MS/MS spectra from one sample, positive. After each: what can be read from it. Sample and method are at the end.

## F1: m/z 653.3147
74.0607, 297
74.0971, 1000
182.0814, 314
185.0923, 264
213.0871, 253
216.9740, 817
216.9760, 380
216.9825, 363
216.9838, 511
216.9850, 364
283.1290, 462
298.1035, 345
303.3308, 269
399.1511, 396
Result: Fragments with one fitting formula: 74.0971 C4H12N+, 74.0607 C3H8NO+. Retention 326 s.

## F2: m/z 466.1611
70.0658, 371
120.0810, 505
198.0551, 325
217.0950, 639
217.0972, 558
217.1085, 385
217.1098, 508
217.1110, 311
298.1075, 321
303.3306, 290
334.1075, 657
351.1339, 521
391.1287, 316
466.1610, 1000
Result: Fragments with one fitting formula: 120.0810 C8H10N+, 70.0658 C4H8N+. Retention 336 s.

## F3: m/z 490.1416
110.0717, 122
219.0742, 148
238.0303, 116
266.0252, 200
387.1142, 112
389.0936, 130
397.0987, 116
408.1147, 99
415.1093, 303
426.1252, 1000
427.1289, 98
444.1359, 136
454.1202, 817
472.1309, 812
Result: Fragments with one fitting formula: 110.0717 C5H8N3+. Retention 333 s.

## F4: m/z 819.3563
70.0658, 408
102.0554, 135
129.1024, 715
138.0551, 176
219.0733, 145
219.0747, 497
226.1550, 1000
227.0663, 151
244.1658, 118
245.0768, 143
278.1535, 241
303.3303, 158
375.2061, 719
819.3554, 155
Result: Fragments with one fitting formula: 138.0551 C7H8NO2+, 129.1024 C6H13N2O+, 102.0554 C4H8NO2+, 70.0658 C4H8N+. Retention 349 s.

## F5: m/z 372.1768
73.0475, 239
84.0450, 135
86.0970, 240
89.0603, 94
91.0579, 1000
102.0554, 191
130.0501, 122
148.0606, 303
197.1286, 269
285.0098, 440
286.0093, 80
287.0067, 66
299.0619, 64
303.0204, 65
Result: Fragments with one fitting formula: 148.0606 C5H10NO4+, 130.0501 C5H8NO3+, 102.0554 C4H8NO2+, 89.0603 C4H9O2+, 86.0970 C5H12N+, 84.0450 C4H6NO+. Retention 361 s.

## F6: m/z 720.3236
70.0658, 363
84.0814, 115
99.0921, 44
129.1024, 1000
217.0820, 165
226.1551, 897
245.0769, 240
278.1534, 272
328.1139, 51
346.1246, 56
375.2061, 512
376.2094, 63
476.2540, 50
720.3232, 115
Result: Fragments with one fitting formula: 129.1024 C6H13N2O+, 84.0814 C5H10N+, 70.0658 C4H8N+. Retention 341 s.

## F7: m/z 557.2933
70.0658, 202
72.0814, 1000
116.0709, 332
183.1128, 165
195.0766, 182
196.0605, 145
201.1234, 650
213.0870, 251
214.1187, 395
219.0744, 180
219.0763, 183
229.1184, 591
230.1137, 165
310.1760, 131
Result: Fragments with one fitting formula: 116.0709 C5H10NO2+, 72.0814 C4H10N+, 70.0658 C4H8N+. Retention 327 s.

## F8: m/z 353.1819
84.0450, 732 <C4H6NO+>
86.0970, 260 <C5H12N+>
91.0579, 39
101.0714, 1000 <C4H9N2O+>
129.0660, 72 <C5H9N2O2+>
130.0500, 39
179.1180, 45 <C10H15N2O+>
180.0768, 50 <C8H10N3O2+>
197.1286, 521 <C10H17N2O2+>
198.1319, 42
207.1129, 110 <C11H15N2O2+>
223.1316, 66
224.1394, 69 <C11H18N3O2+>
225.1234, 133 <C11H17N2O3+>
Result: Best ion formula, uncertain: C16H25N4O5+. Confidence 0.66. Retention 339 s.

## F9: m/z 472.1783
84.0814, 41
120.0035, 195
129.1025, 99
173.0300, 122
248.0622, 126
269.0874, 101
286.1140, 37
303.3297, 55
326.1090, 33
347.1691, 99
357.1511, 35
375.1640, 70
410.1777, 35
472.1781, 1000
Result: Formula candidates: C17H34N3O8S2+ 0.17. Fragments with one fitting formula: 129.1025 C6H13N2O+, 84.0814 C5H10N+. Retention 335 s.

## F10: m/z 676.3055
70.0658, 294 <C4H8N+>
84.0814, 351 <C5H10N+>
86.0970, 210 <C5H12N+>
110.0716, 229 <C5H8N3+>
112.0873, 176 <C5H10N3+>
115.0869, 200 <C5H11N2O+>
120.0811, 163 <C8H10N+>
129.1024, 219 <C6H13N2O+>
219.0683, 156
219.0699, 339
240.0979, 352 <C10H14N3O4+>
362.1459, 184
396.1992, 248
676.3051, 1000 <C29H42N9O10+ precursor>
Result: Ion C29H42N9O10+, likely [M+H]+ of C29H41N9O10; structure open. A better scan would help confirm this. Confidence 0.84. Retention 344 s.
Possible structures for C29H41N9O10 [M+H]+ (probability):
N=C(N)NCCCC(NC(=O)C(CCC(N)=O)NC(=O)C1CCC(=O)N1)C(=O)NC(Cc1ccccc1)C(=O)NC(CC(=O)O)C(=O)O (in silico) (0.13)
other (0.87)

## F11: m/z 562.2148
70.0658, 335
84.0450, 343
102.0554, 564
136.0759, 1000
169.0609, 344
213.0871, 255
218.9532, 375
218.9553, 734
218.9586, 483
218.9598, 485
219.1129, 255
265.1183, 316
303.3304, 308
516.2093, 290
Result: Mass differences fit CH2O2 to 516.2093. Fragments with one fitting formula: 169.0609 C7H9N2O3+, 136.0759 C8H10NO+, 102.0554 C4H8NO2+, 84.0450 C4H6NO+, 70.0658 C4H8N+. Retention 328 s.

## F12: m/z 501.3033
57.0706, 62 <C4H9+>
70.0658, 59 <C4H8N+>
74.0971, 1000 <C4H12N+>
84.0450, 134 <C4H6NO+>
84.0814, 38
101.0714, 491 <C4H9N2O+>
186.0875, 182 <C7H12N3O3+>
187.0715, 363 <C7H11N2O4+>
197.1286, 245 <C10H17N2O2+>
204.0981, 163 <C7H14N3O4+>
218.9799, 56
225.1235, 131 <C11H17N2O3+>
242.1499, 49 <C11H20N3O3+>
353.1820, 189 <C16H25N4O5+>
Result: Best ion formula, uncertain: C22H41N6O7+. The call may need more than this one scan. Confidence 0.53. Retention 338 s.

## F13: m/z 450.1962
50.0214, 35
152.0320, 51 <C5H7NNaO3+>
169.0585, 75 <C5H10N2NaO3+>
226.0799, 34 <C7H13N3NaO4+>
247.1055, 32 <C11H16N2NaO3+>
347.1690, 189 <C15H24N4NaO4+>
348.1530, 28
348.1724, 24
375.1639, 151 <C16H24N4NaO5+ (C2H5NO2 lost)>
376.1479, 47 <C16H23N3NaO6+ (C2H6N2O lost)>
393.1744, 259 <C16H26N4NaO6+ (C2H3NO lost)>
394.1779, 32
433.1695, 29 <C18H26N4NaO7+ (NH3 lost)>
450.1959, 1000 <C18H29N5NaO7+ precursor>
Result: Best ion formula, uncertain: C18H29N5NaO7+. Confidence 0.84. Retention 333 s.

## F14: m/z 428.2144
76.0400, 115 <C2H6NO2+>
84.0450, 539 <C4H6NO+>
86.0970, 282 <C5H12N+>
101.0714, 1000 <C4H9N2O+>
129.0661, 89 <C5H9N2O2+>
141.0660, 56 <C6H9N2O2+>
186.0875, 420 <C7H12N3O3+>
187.0715, 643 <C7H11N2O4+>
197.1286, 741 <C10H17N2O2+>
198.1320, 64
204.0981, 112 <C7H14N3O4+>
225.1235, 231 <C11H17N2O3+>
242.1500, 69 <C11H20N3O3+>
353.1820, 58 <C16H25N4O5+ (C2H5NO2 lost)>
Result: Ion C18H30N5O7+, likely [M+H]+ of C18H29N5O7; structure open. Confidence 0.72. Retention 332 s.

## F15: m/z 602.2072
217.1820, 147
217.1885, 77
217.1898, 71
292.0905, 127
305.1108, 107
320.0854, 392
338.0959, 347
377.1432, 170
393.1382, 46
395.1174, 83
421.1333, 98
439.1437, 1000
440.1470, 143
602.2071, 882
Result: Unknown. Retention 326 s.

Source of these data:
Organism: Vipera
Acquired on: Q Exactive HF
Study design: Top-down proteomics of venoms from twelve Turkish viper species. Each venom was analysed native and after reduction with TCEP to characterise venom proteoforms including disulfide-bonded ones.
Preparation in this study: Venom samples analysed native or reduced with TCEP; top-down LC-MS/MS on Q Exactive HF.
Material: venom
Treatment: native (not reduced)
Study: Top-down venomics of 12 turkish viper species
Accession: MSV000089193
